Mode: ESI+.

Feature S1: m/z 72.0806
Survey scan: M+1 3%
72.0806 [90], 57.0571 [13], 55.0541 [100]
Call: The ion is C4H10N+. Observed at 9.6 min. Energy setting: 50.

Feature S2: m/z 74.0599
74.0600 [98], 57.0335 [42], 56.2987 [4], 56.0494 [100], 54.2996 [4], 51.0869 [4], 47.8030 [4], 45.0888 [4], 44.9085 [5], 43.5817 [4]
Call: Ion C3H8NO+, likely [M+H]+ of C3H7NO; structure open. Observed at 9.6 min. Energy setting: 50.
Structure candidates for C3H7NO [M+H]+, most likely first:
  Aminoacetone, CC(=O)CN 37%
  Propanamide, CCC(N)=O 8%
  none of these 55%

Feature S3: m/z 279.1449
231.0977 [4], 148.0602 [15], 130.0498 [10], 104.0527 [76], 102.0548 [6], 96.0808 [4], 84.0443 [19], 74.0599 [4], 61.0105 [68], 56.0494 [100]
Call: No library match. No formula scored well. Fragments with one fitting formula: 130.0498 C5H8NO3+, 102.0548 C4H8NO2+, 84.0443 C4H6NO+, 56.0494 C3H6N+. Often a marker: 84.0443 (glutamate or glutamine fragment); isomers are possible. The spectrum may be mixed. Observed at 9.6 min. Energy setting: 50.

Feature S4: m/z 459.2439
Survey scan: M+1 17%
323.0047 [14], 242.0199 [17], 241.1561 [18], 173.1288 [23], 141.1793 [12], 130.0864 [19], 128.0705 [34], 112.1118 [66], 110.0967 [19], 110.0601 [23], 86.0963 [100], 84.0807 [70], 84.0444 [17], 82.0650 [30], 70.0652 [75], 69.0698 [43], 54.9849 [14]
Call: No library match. Formula candidates: C20H35N4O8+ (84% of fragment height). Fragments with one fitting formula: 173.1288 C8H17N2O2+, 128.0705 C6H10NO2+, 112.1118 C7H14N+, 86.0963 C5H12N+, 84.0807 C5H10N+, 82.0650 C5H8N+, 70.0652 C4H8N+, 69.0698 C5H9+. Often a marker: 86.0963 (leucine or isoleucine immonium), 84.0807 (lysine or pipecolate immonium), 70.0652 (proline immonium); isomers are possible. Observed at 9.6 min. Energy setting: 50.

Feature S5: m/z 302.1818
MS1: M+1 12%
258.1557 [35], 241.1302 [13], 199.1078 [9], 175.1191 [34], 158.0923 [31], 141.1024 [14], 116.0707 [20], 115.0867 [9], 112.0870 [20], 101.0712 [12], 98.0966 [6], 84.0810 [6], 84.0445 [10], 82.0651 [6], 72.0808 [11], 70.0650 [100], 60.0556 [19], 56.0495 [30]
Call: Ion C12H24N5O4+, likely [M+H]+ of C12H23N5O4; structure open. Observed at 9.6 min. Energy setting: 50.

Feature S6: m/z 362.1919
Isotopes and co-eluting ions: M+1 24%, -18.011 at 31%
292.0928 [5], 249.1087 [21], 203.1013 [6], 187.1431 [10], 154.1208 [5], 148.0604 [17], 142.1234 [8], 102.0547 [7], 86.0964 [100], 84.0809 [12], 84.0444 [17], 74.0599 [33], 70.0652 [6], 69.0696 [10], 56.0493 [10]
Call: [M+H]+ of C15H27N3O7; a weak lead is Ile-Thr-Glu, CCC(C)C(N)C(=O)NC(C(=O)NC(CCC(=O)O)C(=O)O)C(C)O or something close to it. Observed at 9.6 min. Energy setting: 50.
Structure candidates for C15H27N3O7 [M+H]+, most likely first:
  Ile-Thr-Glu, CCC(C)C(N)C(=O)NC(C(=O)NC(CCC(=O)O)C(=O)O)C(C)O 36%
  Leu-Thr-Glu, CC(C)CC(N)C(=O)NC(C(=O)NC(CCC(=O)O)C(=O)O)C(C)O 4%
  none of these 60%

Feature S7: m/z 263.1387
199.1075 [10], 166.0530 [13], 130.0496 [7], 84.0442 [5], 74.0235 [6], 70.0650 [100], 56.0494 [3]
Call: Ion formula probably C14H19N2O3+. Possibly formed in the source. The spectrum may be mixed. Observed at 9.6 min. Energy setting: 50.

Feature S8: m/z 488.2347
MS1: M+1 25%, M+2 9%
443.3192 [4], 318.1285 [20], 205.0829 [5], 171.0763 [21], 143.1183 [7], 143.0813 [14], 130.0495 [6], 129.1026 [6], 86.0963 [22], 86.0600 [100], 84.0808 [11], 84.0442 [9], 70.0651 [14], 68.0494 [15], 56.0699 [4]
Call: [M+H]+ of C20H33N5O9; a weak lead is CC(C)CC(NC(=O)CN)C(=O)N1CC(O)CC1C(=O)NCC(=O)NC(CCC(=O)O)C(=O)O or something close to it. Observed at 9.7 min. Energy setting: 50.
Structure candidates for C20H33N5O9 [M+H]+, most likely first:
  CC(C)CC(NC(=O)CN)C(=O)N1CC(O)CC1C(=O)NCC(=O)NC(CCC(=O)O)C(=O)O 24%
  none of these 76%

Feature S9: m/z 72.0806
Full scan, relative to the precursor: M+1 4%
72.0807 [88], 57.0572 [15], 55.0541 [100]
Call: The ion is C4H10N+. Possibly formed in the source. Observed at 9.7 min. Energy setting: 50.

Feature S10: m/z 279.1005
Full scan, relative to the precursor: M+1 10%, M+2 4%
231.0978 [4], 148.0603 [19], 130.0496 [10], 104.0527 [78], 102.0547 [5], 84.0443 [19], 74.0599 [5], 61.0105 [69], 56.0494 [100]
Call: [M+H]+ of C10H18N2O5S; a weak lead is Met-Glu, CSCCC(N)C(=O)NC(CCC(=O)O)C(=O)O or something close to it. Observed at 9.7 min. Energy setting: 50.
Structure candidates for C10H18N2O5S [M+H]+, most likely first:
  Met-Glu, CSCCC(N)C(=O)NC(CCC(=O)O)C(=O)O 61%
  none of these 39%

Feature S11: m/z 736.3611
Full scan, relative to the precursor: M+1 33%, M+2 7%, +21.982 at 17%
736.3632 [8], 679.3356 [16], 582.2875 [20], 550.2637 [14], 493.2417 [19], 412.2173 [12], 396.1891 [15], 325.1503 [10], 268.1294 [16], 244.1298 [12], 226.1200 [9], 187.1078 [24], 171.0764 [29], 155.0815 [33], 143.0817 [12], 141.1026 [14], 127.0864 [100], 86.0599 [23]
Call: Ion C32H50N9O11+, likely [M+H]+ of C32H49N9O11; structure open. Observed at 9.7 min. Energy setting: 50.
Structure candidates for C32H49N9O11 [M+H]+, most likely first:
  CC(NC(=O)C1CCCN1C(=O)CNC(=O)C(C)NC(=O)C1CCCN1C(=O)CNC(=O)C1CC(O)CN1C(=O)C1CCCN1C(=O)CN)C(=O)O (in silico) 16%
  none of these 84%

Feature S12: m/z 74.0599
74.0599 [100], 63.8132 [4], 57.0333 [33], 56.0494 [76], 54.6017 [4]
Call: Ion C3H8NO+, likely [M+H]+ of C3H7NO; structure open. Observed at 9.7 min. Energy setting: 50.
Structure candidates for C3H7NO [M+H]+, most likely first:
  Aminoacetone, CC(=O)CN 39%
  Propanamide, CCC(N)=O 9%
  2-aminoprop-2-en-1-ol, C=C(N)CO 3%
  none of these 49%

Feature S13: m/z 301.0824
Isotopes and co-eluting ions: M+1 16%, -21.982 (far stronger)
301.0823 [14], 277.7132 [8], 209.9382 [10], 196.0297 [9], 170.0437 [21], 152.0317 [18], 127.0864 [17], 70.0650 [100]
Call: Ion C10H18N2NaO5S+, likely [M+Na]+ of C10H18N2O5S; structure open. This scan alone may not settle the call. Observed at 9.7 min. Energy setting: 50.
Structure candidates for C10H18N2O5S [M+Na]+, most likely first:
  Met-Glu, CSCCC(N)C(=O)NC(CCC(=O)O)C(=O)O 11%
  none of these 89%

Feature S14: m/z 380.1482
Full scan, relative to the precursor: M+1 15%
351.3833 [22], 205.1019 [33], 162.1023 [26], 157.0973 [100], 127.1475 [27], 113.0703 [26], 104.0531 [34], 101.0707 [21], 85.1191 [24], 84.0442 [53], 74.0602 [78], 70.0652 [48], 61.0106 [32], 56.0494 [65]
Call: [M+H]+ of C14H25N3O7S; a weak lead is Thr-Met-Glu, CSCCC(NC(=O)C(N)C(C)O)C(=O)NC(CCC(=O)O)C(=O)O or something close to it. Observed at 9.7 min. Energy setting: 50.
Structure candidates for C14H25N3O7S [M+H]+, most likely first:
  Thr-Met-Glu, CSCCC(NC(=O)C(N)C(C)O)C(=O)NC(CCC(=O)O)C(=O)O 60%
  none of these 40%

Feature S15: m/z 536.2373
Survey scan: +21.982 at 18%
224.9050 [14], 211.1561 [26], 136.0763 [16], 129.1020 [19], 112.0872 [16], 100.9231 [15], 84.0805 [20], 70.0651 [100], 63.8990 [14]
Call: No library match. No formula scored well. Fragments with one fitting formula: 129.1020 C6H13N2O+, 112.0872 C5H10N3+, 84.0805 C5H10N+, 70.0651 C4H8N+. Often a marker: 84.0805 (lysine or pipecolate immonium), 70.0651 (proline immonium); isomers are possible. Observed at 9.7 min. Energy setting: 50.

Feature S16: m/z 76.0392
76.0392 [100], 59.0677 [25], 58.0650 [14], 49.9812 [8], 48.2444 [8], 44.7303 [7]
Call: Ion formula probably C2H6NO2+. Observed at 9.7 min. Energy setting: 50.

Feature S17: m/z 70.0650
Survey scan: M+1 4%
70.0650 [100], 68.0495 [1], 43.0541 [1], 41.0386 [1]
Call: The ion is C4H8N+. Observed at 9.7 min. Energy setting: 50.

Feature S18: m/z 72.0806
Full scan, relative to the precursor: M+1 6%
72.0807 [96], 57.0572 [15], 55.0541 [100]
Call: The ion is C4H10N+. Possibly formed in the source. Observed at 9.7 min. Energy setting: 50.

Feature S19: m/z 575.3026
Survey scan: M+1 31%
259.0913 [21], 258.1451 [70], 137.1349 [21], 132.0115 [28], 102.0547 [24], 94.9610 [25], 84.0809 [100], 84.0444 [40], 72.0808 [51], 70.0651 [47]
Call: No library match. No formula scored well. Fragments with one fitting formula: 102.0547 C4H8NO2+, 84.0809 C5H10N+, 84.0444 C4H6NO+, 72.0808 C4H10N+, 70.0651 C4H8N+. Often a marker: 84.0809 (lysine or pipecolate immonium), 84.0444 (glutamate or glutamine fragment), 70.0651 (proline immonium); isomers are possible. Observed at 9.7 min. Energy setting: 50.

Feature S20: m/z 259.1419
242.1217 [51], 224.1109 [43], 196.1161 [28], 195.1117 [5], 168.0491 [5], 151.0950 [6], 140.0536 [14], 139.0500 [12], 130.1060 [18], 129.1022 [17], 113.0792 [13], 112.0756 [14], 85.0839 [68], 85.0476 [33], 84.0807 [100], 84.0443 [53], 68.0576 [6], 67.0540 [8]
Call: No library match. No formula scored well. Fragments with one fitting formula: 139.0500 C6H7N2O2+, 129.1022 C6H13N2O+, 112.0756 C6H10NO+, 84.0807 C5H10N+, 84.0443 C4H6NO+, 67.0540 C5H7+. Often a marker: 84.0807 (lysine or pipecolate immonium), 84.0443 (glutamate or glutamine fragment); isomers are possible. The spectrum may be mixed. Observed at 9.7 min. Energy setting: 50.

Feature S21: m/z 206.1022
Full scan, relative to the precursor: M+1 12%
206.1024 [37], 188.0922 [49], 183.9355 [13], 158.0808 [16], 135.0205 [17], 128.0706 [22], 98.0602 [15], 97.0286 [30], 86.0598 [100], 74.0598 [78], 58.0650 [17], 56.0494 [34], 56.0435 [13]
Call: Ion C8H16NO5+, likely [M+H]+ of C8H15NO5; structure open. This scan alone may not settle the call. Observed at 9.8 min. Energy setting: 50.
Structure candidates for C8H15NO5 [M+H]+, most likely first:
  CNC1C2OCC(CO)(O2)C(O)C1O 6%
  CC(=O)N(C)C1C(O)OC(CO)C1O (in silico) 6%
  none of these 88%

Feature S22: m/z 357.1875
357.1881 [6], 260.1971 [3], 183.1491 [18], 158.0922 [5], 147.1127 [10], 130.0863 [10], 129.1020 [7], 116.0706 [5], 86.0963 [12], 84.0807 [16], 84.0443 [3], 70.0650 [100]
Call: Ion formula probably C14H25N6O5+. The spectrum may be mixed. Observed at 9.8 min. Energy setting: 50.
Structure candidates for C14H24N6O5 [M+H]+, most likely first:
  PyroGlu-Ala-Arg, CC(NC(=O)C1CCC(=O)N1)C(=O)NC(CCCN=C(N)N)C(=O)O 25%
  none of these 75%

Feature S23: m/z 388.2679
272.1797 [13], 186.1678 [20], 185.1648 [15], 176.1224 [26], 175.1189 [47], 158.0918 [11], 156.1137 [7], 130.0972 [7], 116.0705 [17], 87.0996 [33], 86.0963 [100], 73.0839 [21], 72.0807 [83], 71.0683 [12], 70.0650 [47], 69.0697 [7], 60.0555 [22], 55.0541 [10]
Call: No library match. No formula scored well. Fragments with one fitting formula: 130.0972 C5H12N3O+, 116.0705 C5H10NO2+, 86.0963 C5H12N+, 72.0807 C4H10N+, 70.0650 C4H8N+, 69.0697 C5H9+, 55.0541 C4H7+. Often a marker: 86.0963 (leucine or isoleucine immonium), 70.0650 (proline immonium); isomers are possible. Observed at 9.8 min. Energy setting: 50.

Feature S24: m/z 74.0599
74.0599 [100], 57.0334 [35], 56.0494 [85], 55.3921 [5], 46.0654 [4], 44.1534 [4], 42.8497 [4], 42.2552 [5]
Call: Ion C3H8NO+, likely [M+H]+ of C3H7NO; structure open. Observed at 9.8 min. Energy setting: 50.
Structure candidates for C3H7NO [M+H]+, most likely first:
  Aminoacetone, CC(=O)CN 39%
  Propanamide, CCC(N)=O 9%
  2-aminoprop-2-en-1-ol, C=C(N)CO 3%
  none of these 49%

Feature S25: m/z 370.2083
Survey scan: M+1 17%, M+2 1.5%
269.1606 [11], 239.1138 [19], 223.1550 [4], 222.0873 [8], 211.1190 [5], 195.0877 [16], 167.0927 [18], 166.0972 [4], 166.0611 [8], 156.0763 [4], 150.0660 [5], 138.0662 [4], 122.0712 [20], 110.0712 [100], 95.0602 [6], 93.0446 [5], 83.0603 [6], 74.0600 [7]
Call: [M+H]+ of C16H27N5O5; a weak lead is CCC(C)C(NC(=O)C(Cc1cnc[nH]1)NC(=O)C(N)C(C)O)C(=O)O or something close to it. Observed at 9.8 min. Energy setting: 50.

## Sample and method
Organism: Escherichia coli
Acquired on: Thermo Orbitrap Exploris 240
Time: 2 h
Material: culture supernatant
Dose: 4x MIC
Strain: clinical isolate
Project: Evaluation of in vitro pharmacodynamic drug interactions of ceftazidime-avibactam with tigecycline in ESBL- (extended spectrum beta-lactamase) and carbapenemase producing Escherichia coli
